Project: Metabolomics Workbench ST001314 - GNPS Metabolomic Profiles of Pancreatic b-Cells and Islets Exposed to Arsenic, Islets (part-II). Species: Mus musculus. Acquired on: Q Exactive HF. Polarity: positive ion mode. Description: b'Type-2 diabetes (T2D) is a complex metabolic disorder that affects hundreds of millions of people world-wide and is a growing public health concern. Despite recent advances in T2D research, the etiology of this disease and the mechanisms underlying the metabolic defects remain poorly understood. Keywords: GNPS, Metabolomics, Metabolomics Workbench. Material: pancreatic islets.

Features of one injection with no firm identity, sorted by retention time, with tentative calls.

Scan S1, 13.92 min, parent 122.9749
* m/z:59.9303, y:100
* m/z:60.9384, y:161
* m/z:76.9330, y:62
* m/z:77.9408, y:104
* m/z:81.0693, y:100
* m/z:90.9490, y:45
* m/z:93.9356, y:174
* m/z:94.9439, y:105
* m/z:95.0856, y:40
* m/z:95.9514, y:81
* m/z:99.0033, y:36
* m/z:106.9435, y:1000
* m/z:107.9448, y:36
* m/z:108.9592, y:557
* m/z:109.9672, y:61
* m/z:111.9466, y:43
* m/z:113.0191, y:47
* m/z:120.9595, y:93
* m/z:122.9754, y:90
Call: Reads as inorganic or metal-containing ion.

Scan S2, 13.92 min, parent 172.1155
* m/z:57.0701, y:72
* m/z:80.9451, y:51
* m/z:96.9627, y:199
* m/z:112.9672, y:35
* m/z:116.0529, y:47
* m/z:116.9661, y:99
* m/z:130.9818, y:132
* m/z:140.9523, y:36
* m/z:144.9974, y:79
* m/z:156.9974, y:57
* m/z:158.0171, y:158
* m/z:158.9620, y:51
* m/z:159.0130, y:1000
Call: Ion formula C9H18NS+; adduct and structure open. May be an in-source fragment. Some main peaks are unassigned, so the spectrum may be mixed.

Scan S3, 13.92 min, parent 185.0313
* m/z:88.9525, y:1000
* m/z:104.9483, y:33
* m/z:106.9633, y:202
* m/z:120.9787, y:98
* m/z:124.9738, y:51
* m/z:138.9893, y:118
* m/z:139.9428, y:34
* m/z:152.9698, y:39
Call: Reads as inorganic or metal-containing ion.

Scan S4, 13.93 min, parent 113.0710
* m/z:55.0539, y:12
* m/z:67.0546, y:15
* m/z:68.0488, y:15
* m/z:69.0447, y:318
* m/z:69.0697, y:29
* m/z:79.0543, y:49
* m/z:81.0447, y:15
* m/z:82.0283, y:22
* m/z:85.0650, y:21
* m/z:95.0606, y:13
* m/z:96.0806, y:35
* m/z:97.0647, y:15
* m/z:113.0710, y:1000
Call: Tentatively OCCn1ccnc1 (C5H8N2O, [M+H]+).
Ranked candidates for C5H8N2O [M+H]+: OCCn1ccnc1 0.58 | not listed 0.42

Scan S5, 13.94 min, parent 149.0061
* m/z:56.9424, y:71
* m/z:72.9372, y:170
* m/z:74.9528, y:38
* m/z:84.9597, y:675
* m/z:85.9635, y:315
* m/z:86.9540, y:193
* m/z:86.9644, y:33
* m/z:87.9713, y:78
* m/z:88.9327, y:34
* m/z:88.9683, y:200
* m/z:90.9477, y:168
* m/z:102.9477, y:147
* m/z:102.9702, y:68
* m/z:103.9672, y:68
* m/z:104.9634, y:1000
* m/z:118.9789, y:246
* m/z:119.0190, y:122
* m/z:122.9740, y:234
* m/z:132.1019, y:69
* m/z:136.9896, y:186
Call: Reads as inorganic or metal-containing ion.

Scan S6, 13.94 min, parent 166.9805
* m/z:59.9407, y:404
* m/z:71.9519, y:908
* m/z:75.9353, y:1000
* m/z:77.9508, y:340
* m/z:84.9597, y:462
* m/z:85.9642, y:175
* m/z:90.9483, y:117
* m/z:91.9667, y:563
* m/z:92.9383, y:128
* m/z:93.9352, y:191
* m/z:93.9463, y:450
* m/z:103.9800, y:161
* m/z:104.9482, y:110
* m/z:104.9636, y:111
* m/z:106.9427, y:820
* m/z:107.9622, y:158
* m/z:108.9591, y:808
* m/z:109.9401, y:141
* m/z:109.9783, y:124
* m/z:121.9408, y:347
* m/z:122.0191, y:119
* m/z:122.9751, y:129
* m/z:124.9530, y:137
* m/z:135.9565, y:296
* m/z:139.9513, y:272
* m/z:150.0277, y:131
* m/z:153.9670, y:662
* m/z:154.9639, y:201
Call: Reads as inorganic or metal-containing ion.

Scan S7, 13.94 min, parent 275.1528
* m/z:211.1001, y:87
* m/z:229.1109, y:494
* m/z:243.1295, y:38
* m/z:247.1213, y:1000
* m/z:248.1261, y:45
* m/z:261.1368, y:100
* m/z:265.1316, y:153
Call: Reads as metal adduct ion.

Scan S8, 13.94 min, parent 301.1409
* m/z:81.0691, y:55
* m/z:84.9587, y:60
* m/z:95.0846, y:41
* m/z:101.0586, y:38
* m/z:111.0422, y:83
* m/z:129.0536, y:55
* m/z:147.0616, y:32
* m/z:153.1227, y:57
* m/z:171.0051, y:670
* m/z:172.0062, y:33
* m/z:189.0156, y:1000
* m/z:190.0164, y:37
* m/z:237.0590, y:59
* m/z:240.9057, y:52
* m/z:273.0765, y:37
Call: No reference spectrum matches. Candidate ion formulas, none certain: C11H26O7P+, score 0.36.

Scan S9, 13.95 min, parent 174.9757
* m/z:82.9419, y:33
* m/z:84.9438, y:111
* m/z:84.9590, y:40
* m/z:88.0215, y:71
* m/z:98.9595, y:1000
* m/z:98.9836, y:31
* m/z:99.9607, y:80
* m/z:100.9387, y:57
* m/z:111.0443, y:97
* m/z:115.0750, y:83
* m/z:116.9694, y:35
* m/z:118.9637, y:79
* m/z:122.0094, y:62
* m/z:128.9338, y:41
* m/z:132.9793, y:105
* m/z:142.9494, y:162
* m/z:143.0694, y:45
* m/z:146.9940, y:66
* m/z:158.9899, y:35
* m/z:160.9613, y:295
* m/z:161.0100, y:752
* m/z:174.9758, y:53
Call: Reads as inorganic or metal-containing ion.

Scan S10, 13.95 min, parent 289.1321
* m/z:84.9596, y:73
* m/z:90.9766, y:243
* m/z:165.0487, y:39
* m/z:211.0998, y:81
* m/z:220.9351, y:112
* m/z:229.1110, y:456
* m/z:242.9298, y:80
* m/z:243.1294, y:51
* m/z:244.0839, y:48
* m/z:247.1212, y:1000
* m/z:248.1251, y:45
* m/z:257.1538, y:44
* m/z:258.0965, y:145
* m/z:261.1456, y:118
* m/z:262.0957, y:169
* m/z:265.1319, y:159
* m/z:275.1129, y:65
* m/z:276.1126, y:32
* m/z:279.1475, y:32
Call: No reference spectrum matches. Formula: undetermined. Precursor loses C2H2O to 247.1212, C2H4O2 to 229.1110.

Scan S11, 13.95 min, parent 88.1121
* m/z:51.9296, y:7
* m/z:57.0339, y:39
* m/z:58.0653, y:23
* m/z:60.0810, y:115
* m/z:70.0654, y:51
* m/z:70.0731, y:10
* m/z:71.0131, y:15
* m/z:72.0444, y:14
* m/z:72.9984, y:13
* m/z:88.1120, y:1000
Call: Ion C5H14N+, likely [M+H]+ of C5H13N; structure open.
Ranked candidates for C5H13N [M+H]+: N-ethylpropan-1-amine, CCCNCC 0.19 | N,N-Diethylmethylamine, CCN(C)CC 0.10 | N-ethylpropan-2-amine, CCNC(C)C 0.04 | Isoamylamine, CC(C)CCN 0.04 | Pentylamine, CCCCCN 0.04 | not listed 0.59

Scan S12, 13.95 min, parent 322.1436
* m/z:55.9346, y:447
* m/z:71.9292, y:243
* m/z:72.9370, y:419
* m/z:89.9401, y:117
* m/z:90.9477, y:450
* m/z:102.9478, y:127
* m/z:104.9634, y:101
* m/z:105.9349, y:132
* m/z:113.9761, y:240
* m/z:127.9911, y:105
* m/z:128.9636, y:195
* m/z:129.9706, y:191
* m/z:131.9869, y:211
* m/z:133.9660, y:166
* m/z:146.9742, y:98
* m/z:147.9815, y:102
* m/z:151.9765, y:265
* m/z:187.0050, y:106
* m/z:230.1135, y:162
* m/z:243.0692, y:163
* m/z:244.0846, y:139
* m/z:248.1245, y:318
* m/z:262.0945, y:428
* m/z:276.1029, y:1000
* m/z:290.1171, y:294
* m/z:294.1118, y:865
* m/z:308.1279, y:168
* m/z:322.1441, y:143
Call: Best ion formula, uncertain: C20H20NO3+. Some main peaks are unassigned, so the spectrum may be mixed.

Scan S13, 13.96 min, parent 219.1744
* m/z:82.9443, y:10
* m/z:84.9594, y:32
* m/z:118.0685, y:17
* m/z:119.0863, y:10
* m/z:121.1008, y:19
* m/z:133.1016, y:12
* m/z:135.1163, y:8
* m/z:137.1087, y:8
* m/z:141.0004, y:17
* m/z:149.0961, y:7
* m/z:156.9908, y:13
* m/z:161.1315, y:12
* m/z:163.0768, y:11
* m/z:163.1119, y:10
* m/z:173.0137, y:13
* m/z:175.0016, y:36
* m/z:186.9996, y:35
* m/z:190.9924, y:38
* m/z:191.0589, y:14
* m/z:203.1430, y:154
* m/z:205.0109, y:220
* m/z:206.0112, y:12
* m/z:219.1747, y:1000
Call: Best ion formula, uncertain: C15H23O+.

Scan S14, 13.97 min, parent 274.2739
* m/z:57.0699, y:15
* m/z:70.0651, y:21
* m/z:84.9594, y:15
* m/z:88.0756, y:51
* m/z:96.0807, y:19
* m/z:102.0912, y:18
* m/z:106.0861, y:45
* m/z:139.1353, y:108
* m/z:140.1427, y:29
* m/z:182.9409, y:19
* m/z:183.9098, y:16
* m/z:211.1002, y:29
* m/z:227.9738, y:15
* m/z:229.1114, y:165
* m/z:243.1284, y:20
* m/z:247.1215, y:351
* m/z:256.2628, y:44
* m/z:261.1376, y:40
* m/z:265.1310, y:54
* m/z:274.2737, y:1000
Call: Ion formula C16H36NO2+; adduct and structure open.

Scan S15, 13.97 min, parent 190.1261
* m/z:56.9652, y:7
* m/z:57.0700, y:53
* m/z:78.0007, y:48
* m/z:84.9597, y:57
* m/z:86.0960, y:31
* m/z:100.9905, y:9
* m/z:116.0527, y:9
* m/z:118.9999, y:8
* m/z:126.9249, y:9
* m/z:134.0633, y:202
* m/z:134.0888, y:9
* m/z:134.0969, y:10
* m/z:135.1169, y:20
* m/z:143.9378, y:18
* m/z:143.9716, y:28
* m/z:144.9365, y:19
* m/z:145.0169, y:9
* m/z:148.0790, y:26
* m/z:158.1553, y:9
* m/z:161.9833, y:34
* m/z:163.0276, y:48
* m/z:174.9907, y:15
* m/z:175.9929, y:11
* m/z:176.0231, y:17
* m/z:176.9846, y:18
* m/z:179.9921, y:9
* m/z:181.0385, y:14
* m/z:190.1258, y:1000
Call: Best ion formula, uncertain: C9H20NOS+.

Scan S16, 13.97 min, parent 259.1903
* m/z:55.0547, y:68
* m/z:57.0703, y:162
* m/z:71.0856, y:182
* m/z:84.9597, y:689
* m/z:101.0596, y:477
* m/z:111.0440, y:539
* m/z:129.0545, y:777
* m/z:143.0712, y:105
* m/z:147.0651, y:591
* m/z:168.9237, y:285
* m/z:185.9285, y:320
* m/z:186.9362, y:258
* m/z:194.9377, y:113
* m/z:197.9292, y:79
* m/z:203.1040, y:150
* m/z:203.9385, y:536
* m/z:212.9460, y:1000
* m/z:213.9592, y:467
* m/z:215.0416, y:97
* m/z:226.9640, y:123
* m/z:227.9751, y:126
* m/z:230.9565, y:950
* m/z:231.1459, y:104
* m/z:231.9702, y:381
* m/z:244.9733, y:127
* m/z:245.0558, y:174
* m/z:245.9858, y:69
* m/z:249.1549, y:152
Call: Ion C14H27O4+, likely [M+H]+ of C14H26O4; structure open. Some main peaks are unassigned, so the spectrum may be mixed.

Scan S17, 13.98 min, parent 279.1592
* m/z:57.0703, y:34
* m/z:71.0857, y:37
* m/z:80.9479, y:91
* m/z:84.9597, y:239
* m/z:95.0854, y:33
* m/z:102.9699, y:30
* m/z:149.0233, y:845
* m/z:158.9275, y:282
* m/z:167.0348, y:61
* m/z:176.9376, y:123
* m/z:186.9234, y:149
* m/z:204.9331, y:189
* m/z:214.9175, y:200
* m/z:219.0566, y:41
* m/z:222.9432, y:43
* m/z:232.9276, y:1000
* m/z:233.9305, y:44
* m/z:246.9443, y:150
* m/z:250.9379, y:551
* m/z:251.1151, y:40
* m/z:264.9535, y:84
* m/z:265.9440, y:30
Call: Ion C16H23O4+, likely [M+H]+ of C16H22O4; structure open. Some main peaks are unassigned, so the spectrum may be mixed.

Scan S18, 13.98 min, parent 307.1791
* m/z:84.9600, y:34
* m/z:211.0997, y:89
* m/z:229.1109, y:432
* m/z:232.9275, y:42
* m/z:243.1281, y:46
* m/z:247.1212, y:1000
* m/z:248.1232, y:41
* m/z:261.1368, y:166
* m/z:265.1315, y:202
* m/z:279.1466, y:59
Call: Reads as metal adduct ion.

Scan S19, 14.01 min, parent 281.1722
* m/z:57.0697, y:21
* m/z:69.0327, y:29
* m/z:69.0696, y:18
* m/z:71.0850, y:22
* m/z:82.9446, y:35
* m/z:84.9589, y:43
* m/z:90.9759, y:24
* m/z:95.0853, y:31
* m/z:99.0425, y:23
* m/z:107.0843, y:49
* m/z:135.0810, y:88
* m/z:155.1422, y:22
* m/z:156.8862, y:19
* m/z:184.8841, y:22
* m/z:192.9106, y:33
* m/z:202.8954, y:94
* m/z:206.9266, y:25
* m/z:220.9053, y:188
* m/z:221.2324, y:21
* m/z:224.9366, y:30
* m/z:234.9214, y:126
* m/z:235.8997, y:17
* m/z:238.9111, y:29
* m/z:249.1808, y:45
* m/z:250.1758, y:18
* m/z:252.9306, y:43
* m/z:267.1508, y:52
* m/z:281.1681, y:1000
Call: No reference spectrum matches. Formula: undetermined.
